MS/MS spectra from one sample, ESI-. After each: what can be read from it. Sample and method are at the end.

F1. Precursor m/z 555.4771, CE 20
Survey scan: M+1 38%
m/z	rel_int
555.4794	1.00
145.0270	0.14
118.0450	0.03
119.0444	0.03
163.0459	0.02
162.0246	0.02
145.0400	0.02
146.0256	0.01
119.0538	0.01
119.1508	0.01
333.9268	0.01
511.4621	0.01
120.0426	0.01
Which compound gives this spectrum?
Ion formula C37H63O3-; adduct and structure open. A better scan would help confirm this. Retention 6.5 min.

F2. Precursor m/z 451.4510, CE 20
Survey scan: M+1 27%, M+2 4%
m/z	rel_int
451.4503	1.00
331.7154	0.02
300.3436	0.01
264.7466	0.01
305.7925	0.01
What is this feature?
Best ion formula, uncertain: C30H59O2-. A better scan would help confirm this. Retention 6.4 min.

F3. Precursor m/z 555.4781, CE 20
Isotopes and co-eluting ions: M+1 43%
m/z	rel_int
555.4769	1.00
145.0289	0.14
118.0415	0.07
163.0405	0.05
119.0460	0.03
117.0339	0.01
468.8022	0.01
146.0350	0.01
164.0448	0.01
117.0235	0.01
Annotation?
Likely octacosyl 3-(4-hydroxyphenyl)prop-2-enoate, CCCCCCCCCCCCCCCCCCCCCCCCCCCCOC(=O)C=Cc1ccc(O)cc1 or a close isomer (C37H64O3, [M-H]-). Likely class: Cinnamic acids and derivatives. Estimated probability 0.72. Retention 6.4 min.
Annotated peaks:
555.4769: precursor
163.0405: C9H7O3-
145.0289: C9H5O2-
117.0339: C8H5O-
Ranked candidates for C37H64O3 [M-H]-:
72% octacosyl 3-(4-hydroxyphenyl)prop-2-enoate, CCCCCCCCCCCCCCCCCCCCCCCCCCCCOC(=O)C=Cc1ccc(O)cc1
28% other

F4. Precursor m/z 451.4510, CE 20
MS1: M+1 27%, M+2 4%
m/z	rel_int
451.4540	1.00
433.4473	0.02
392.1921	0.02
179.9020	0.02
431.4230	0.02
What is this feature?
Ion formula C30H59O2-; adduct and structure open. A better scan would help confirm this. Retention 6.4 min.

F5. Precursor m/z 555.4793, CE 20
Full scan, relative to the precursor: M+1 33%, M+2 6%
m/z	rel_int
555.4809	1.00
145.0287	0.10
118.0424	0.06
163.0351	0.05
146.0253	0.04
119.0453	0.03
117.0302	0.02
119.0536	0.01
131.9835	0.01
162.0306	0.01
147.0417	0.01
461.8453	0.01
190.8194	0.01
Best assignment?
Tentatively octacosyl 3-(4-hydroxyphenyl)prop-2-enoate, CCCCCCCCCCCCCCCCCCCCCCCCCCCCOC(=O)C=Cc1ccc(O)cc1 or a related isomer (C37H64O3, [M-H]-). A better scan would help confirm this. Estimated probability 0.64. Retention 6.5 min.
Annotated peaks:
555.4809: precursor
145.0287: C9H5O2-
Ranked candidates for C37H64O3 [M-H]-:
64% octacosyl 3-(4-hydroxyphenyl)prop-2-enoate, CCCCCCCCCCCCCCCCCCCCCCCCCCCCOC(=O)C=Cc1ccc(O)cc1
36% other

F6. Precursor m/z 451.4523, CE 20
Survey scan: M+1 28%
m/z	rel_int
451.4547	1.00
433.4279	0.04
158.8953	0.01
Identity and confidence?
Ion formula C30H59O2-; adduct and structure open. A better scan would help confirm this. Retention 6.4 min.

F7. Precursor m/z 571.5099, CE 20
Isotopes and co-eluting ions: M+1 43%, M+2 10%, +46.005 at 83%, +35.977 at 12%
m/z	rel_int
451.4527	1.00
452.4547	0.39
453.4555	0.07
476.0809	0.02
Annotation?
C38H67O3-; most likely C38H68O3 as [M-H]-. No structure assigned. A better scan would help confirm this. Estimated probability 0.71. Retention 6.5 min.
Annotated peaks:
451.4527: C30H59O2-
Ranked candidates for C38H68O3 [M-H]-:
24% 2(4-hydroxyphenyl)ethyl triacontanoate, CCCCCCCCCCCCCCCCCCCCCCCCCCCCCC(=O)OCCc1ccc(O)cc1
76% other

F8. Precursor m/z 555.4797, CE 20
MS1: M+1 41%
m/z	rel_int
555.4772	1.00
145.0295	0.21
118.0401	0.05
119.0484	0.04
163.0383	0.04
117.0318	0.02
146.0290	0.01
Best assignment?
Tentatively octacosyl 3-(4-hydroxyphenyl)prop-2-enoate, CCCCCCCCCCCCCCCCCCCCCCCCCCCCOC(=O)C=Cc1ccc(O)cc1 or a related isomer (C37H64O3, [M-H]-). A better scan would help confirm this. Estimated probability 0.64. Retention 6.4 min.
Annotated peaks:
555.4772: precursor
145.0295: C9H5O2-
Ranked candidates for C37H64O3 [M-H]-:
64% octacosyl 3-(4-hydroxyphenyl)prop-2-enoate, CCCCCCCCCCCCCCCCCCCCCCCCCCCCOC(=O)C=Cc1ccc(O)cc1
36% other

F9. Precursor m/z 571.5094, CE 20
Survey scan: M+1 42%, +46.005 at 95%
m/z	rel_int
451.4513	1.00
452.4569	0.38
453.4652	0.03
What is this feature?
Tentatively 2(4-hydroxyphenyl)ethyl triacontanoate, CCCCCCCCCCCCCCCCCCCCCCCCCCCCCC(=O)OCCc1ccc(O)cc1 or a related isomer (C38H68O3, [M-H]-). Estimated probability 0.66. Retention 6.5 min.
Annotated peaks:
451.4513: C30H59O2-
Ranked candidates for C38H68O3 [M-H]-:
66% 2(4-hydroxyphenyl)ethyl triacontanoate, CCCCCCCCCCCCCCCCCCCCCCCCCCCCCC(=O)OCCc1ccc(O)cc1
34% other

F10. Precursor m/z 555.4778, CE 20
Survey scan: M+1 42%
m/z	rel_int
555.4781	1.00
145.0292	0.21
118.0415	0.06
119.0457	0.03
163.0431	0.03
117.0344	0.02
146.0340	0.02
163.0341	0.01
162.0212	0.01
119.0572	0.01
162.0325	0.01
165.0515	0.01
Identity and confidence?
Tentatively octacosyl 3-(4-hydroxyphenyl)prop-2-enoate, CCCCCCCCCCCCCCCCCCCCCCCCCCCCOC(=O)C=Cc1ccc(O)cc1 or a related isomer (C37H64O3, [M-H]-). Estimated probability 0.70. Retention 6.4 min.
Annotated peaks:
555.4781: precursor
145.0292: C9H5O2-
117.0344: C8H5O-
Ranked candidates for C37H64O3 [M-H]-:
70% octacosyl 3-(4-hydroxyphenyl)prop-2-enoate, CCCCCCCCCCCCCCCCCCCCCCCCCCCCOC(=O)C=Cc1ccc(O)cc1
30% other

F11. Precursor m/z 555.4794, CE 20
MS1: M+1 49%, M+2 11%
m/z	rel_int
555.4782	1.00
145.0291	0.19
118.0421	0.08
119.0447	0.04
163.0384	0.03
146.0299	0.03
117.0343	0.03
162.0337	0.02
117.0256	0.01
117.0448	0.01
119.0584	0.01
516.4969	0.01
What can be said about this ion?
Tentatively octacosyl 3-(4-hydroxyphenyl)prop-2-enoate, CCCCCCCCCCCCCCCCCCCCCCCCCCCCOC(=O)C=Cc1ccc(O)cc1 or a related isomer (C37H64O3, [M-H]-). A better scan would help confirm this. Estimated probability 0.64. Retention 6.4 min.
Annotated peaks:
555.4782: precursor
145.0291: C9H5O2-
117.0343: C8H5O-
Ranked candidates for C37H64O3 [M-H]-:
64% octacosyl 3-(4-hydroxyphenyl)prop-2-enoate, CCCCCCCCCCCCCCCCCCCCCCCCCCCCOC(=O)C=Cc1ccc(O)cc1
36% other

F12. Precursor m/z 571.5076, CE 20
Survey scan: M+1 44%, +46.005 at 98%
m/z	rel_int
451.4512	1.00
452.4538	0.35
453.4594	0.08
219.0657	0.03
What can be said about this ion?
C38H67O3-; most likely C38H68O3 as [M-H]-. No structure assigned. A better scan would help confirm this. Estimated probability 0.71. Retention 6.5 min.
Annotated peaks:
451.4512: C30H59O2-
Ranked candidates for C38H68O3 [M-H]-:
24% 2(4-hydroxyphenyl)ethyl triacontanoate, CCCCCCCCCCCCCCCCCCCCCCCCCCCCCC(=O)OCCc1ccc(O)cc1
76% other

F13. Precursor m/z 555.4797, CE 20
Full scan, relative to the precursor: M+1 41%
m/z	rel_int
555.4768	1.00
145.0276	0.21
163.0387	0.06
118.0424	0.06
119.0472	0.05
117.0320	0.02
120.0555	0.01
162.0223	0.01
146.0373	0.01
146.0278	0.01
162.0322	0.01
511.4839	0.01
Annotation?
Ion formula C37H63O3-; adduct and structure open. A better scan would help confirm this. Retention 6.4 min.

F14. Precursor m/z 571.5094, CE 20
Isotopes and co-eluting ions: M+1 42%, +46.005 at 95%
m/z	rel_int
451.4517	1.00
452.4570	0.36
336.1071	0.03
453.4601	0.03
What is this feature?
Tentatively 2(4-hydroxyphenyl)ethyl triacontanoate, CCCCCCCCCCCCCCCCCCCCCCCCCCCCCC(=O)OCCc1ccc(O)cc1 or a related isomer (C38H68O3, [M-H]-). Estimated probability 0.66. Retention 6.5 min.
Annotated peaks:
451.4517: C30H59O2-
Ranked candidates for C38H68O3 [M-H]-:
66% 2(4-hydroxyphenyl)ethyl triacontanoate, CCCCCCCCCCCCCCCCCCCCCCCCCCCCCC(=O)OCCc1ccc(O)cc1
34% other

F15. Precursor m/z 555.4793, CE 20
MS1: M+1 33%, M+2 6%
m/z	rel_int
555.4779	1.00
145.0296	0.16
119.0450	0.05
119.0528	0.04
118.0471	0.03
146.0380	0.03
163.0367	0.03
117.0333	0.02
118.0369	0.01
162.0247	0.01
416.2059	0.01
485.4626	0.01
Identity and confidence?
Tentatively octacosyl 3-(4-hydroxyphenyl)prop-2-enoate, CCCCCCCCCCCCCCCCCCCCCCCCCCCCOC(=O)C=Cc1ccc(O)cc1 or a related isomer (C37H64O3, [M-H]-). A better scan would help confirm this. Estimated probability 0.64. Retention 6.5 min.
Annotated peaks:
555.4779: precursor
145.0296: C9H5O2-
117.0333: C8H5O-
Ranked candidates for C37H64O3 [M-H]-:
64% octacosyl 3-(4-hydroxyphenyl)prop-2-enoate, CCCCCCCCCCCCCCCCCCCCCCCCCCCCOC(=O)C=Cc1ccc(O)cc1
36% other

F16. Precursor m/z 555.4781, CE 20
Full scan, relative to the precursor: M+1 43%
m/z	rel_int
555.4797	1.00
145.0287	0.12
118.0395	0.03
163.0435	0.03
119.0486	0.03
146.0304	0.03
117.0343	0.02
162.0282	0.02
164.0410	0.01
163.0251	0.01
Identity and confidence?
Tentatively octacosyl 3-(4-hydroxyphenyl)prop-2-enoate, CCCCCCCCCCCCCCCCCCCCCCCCCCCCOC(=O)C=Cc1ccc(O)cc1 or a related isomer (C37H64O3, [M-H]-). Likely class: Cinnamic acids and derivatives. A better scan would help confirm this. Estimated probability 0.64. Retention 6.4 min.
Annotated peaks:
555.4797: precursor
145.0287: C9H5O2-
119.0486: C8H7O-
117.0343: C8H5O-
Ranked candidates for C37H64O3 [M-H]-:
64% octacosyl 3-(4-hydroxyphenyl)prop-2-enoate, CCCCCCCCCCCCCCCCCCCCCCCCCCCCOC(=O)C=Cc1ccc(O)cc1
36% other

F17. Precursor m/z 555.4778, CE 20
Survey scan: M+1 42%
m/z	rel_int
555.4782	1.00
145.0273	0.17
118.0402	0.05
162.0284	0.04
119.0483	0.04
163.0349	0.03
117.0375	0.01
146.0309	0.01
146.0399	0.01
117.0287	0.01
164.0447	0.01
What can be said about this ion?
Ion formula C37H63O3-; adduct and structure open. A better scan would help confirm this. Retention 6.4 min.

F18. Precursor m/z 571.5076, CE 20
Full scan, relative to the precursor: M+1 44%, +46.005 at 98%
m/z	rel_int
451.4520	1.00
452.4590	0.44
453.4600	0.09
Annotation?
Tentatively 2(4-hydroxyphenyl)ethyl triacontanoate, CCCCCCCCCCCCCCCCCCCCCCCCCCCCCC(=O)OCCc1ccc(O)cc1 or a related isomer (C38H68O3, [M-H]-). Estimated probability 0.66. Retention 6.5 min.
Annotated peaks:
451.4520: C30H59O2-
Ranked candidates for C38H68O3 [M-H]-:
66% 2(4-hydroxyphenyl)ethyl triacontanoate, CCCCCCCCCCCCCCCCCCCCCCCCCCCCCC(=O)OCCc1ccc(O)cc1
34% other

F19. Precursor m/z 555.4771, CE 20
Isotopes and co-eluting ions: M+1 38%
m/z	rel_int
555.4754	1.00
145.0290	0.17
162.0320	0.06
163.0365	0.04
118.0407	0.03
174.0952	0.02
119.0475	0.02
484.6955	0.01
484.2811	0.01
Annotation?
Tentatively octacosyl 3-(4-hydroxyphenyl)prop-2-enoate, CCCCCCCCCCCCCCCCCCCCCCCCCCCCOC(=O)C=Cc1ccc(O)cc1 or a related isomer (C37H64O3, [M-H]-). A better scan would help confirm this. Estimated probability 0.64. Retention 6.5 min.
Annotated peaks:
555.4754: precursor
145.0290: C9H5O2-
Ranked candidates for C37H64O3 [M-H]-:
64% octacosyl 3-(4-hydroxyphenyl)prop-2-enoate, CCCCCCCCCCCCCCCCCCCCCCCCCCCCOC(=O)C=Cc1ccc(O)cc1
36% other

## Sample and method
Listed for the study as a whole: Oryza sativa, blank sample, Lactuca sativa var. capitata, Allium cepa
Instrument: Waters Xevo G2 Q-Tof
Run details: tissue: leaf, stem; cultivar: Aichiwase white; growth med: soil (promix and vermiculite); organism: Allium cepa
Dataset: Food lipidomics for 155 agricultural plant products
